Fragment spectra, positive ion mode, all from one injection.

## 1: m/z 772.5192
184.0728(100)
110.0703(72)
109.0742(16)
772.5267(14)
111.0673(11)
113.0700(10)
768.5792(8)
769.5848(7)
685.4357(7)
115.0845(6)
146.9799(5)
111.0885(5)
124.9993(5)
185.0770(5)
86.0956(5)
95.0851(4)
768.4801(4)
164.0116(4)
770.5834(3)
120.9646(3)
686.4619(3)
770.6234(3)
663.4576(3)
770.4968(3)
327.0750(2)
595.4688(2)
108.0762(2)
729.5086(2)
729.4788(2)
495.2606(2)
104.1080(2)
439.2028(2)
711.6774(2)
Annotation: Small ions: 113.0700 C5H9N2O+, 110.0703 C5H8N3+. Commonly read as 110.0703 (histidine immonium), though other structures fit. It comes off at 14.4 min.

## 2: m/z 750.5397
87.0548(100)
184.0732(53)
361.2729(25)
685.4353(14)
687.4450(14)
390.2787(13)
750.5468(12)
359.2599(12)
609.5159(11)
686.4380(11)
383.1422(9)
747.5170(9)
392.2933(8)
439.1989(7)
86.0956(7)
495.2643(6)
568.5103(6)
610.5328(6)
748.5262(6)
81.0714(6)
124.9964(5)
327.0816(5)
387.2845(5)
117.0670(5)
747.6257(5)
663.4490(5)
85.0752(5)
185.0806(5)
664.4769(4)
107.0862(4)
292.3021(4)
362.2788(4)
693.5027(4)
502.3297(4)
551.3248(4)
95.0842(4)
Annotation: Best ion formula, uncertain: C43H77NO7P+. A better scan would help confirm this. Some main peaks are unassigned, so the spectrum may be mixed. It comes off at 14.4 min.

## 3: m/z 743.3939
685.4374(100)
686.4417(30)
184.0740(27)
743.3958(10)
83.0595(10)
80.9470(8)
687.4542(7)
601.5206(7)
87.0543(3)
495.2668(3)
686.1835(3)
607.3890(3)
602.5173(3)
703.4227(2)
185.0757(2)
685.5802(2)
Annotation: Best ion formula, uncertain: C32H55N8O12+. The call may need more than this one scan. Some main peaks are unassigned, so the spectrum may be mixed. It comes off at 14.4 min.

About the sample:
Source: Homo sapiens
MS platform: maXis 4G
Preparation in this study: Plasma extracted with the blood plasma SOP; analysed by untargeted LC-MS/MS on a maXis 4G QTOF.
Material: blood plasma
Clinical group: liver cirrhosis
Title: Nobel twin study blood plasma
